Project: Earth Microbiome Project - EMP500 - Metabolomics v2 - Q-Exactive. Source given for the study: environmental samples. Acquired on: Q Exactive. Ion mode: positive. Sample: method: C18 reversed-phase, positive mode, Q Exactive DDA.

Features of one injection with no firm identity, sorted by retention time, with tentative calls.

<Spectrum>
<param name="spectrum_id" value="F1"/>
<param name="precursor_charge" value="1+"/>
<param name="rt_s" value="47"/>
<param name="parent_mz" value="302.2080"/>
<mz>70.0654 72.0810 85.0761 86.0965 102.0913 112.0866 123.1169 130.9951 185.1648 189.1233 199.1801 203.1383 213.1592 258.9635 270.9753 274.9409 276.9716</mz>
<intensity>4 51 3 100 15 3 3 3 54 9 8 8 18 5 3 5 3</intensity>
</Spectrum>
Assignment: [M+H]+ of C14H27N3O4; a weak lead is Ile-Val-Ala, CCC(C)C(N)C(=O)NC(C(=O)NC(C)C(=O)O)C(C)C or something close to it. (p = 0.51).
Structure candidates for C14H27N3O4 [M+H]+, most likely first: Ile-Val-Ala, CCC(C)C(N)C(=O)NC(C(=O)NC(C)C(=O)O)C(C)C (24%); Val-Ile-Ala, CCC(C)C(NC(=O)C(N)C(C)C)C(=O)NC(C)C(=O)O (4%); Leu-Val-Ala, CC(C)CC(N)C(=O)NC(C(=O)NC(C)C(=O)O)C(C)C (3%); something else (69%)
Assigned peaks: 72.0810 C4H10N+; 86.0965 C5H12N+; 102.0913 C5H12NO+; 185.1648 C10H21N2O+; 189.1233 C8H17N2O3+; 199.1801 C11H23N2O+; 203.1383 C9H19N2O3+ (C5H9NO lost); 213.1592 C11H21N2O2+ (C3H7NO2 lost)

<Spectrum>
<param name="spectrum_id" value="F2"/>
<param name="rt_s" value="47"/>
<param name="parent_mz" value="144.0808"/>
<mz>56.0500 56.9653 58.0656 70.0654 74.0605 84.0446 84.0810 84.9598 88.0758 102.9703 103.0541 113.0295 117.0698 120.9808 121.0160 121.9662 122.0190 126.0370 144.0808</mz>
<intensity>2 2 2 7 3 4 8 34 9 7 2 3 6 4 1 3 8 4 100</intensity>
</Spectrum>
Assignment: Tentative composition C10H10N+. May be an in-source fragment.

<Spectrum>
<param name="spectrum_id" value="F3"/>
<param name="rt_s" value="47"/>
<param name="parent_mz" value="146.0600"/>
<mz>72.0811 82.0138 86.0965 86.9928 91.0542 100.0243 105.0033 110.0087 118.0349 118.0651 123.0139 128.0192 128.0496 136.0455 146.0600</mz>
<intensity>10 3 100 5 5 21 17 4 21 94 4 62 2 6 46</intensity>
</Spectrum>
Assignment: Tentative composition C9H8NO+. May be an in-source fragment. Much of the strong signal is not assigned to this ion.

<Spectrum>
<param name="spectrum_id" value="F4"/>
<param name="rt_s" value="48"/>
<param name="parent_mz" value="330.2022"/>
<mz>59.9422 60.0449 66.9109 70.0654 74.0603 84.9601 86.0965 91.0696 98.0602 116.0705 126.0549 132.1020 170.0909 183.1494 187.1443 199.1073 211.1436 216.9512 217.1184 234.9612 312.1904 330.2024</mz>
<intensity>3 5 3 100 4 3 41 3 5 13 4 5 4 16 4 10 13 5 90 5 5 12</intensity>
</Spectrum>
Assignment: [M+H]+ of C15H27N3O5; a weak lead is Ile-Pro-Thr, CCC(C)C(N)C(=O)N1CCCC1C(=O)NC(C(=O)O)C(C)O or something close to it. Likely class: Carboxylic acids and derivatives. (p = 0.60).
Structure candidates for C15H27N3O5 [M+H]+, most likely first: Ile-Pro-Thr, CCC(C)C(N)C(=O)N1CCCC1C(=O)NC(C(=O)O)C(C)O (60%); Leu-Pro-Thr, CC(C)CC(N)C(=O)N1CCCC1C(=O)NC(C(=O)O)C(C)O (12%); something else (28%)
Assigned peaks: 60.0449 C2H6NO+; 70.0654 C4H8N+; 74.0603 C3H8NO+; 86.0965 C5H12N+; 98.0602 C5H8NO+; 116.0705 C5H10NO2+; 132.1020 C6H14NO2+; 183.1494 C10H19N2O+; 187.1443 C9H19N2O2+; 199.1073 C9H15N2O3+; 211.1436 C11H19N2O2+; 217.1184 C9H17N2O4+; 330.2024 precursor

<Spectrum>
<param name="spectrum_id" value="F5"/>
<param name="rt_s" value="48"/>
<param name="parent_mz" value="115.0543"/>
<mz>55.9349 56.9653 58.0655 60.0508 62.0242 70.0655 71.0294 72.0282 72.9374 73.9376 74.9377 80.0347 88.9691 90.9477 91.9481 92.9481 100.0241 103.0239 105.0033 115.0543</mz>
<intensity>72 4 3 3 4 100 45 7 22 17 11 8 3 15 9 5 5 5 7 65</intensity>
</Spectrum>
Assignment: Reads as inorganic or metal-containing ion. This scan alone may not settle the call. (p = 0.78)

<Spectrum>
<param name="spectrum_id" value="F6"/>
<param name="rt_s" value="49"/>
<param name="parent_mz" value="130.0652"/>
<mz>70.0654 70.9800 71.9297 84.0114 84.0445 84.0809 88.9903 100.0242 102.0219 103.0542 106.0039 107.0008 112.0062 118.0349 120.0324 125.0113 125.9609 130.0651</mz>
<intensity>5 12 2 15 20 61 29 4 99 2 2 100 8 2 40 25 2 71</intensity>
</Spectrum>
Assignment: Ion formula C9H8N+; adduct and structure open. This scan alone may not settle the call. Much of the strong signal is not assigned to this ion.

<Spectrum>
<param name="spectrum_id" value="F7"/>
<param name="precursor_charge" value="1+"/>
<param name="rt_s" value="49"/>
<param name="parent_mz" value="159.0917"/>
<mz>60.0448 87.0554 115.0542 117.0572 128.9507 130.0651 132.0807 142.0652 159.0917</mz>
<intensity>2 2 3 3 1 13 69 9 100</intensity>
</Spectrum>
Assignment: Ion C10H11N2+, likely [M+H]+ of C10H10N2; structure open. (p = 0.81).
Structure candidates for C10H10N2 [M+H]+, most likely first: 1,2,3,4-tetrahydropyrrolo[2,3-b]indole, c1ccc2c3c([nH]c2c1)NCC3 (15%); something else (85%)
Assigned peaks: 115.0542 C9H7+ (CH4N2 lost); 130.0651 C9H8N+ (CH3N lost); 132.0807 C9H10N+ (HCN lost); 142.0652 C10H8N+ (NH3 lost); 159.0917 precursor

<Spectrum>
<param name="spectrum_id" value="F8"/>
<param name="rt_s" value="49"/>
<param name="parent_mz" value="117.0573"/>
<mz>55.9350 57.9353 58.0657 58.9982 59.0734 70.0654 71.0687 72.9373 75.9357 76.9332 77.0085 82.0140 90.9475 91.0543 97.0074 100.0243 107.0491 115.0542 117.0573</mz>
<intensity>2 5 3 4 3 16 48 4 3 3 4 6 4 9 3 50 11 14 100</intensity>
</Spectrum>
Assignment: No confident match or formula.
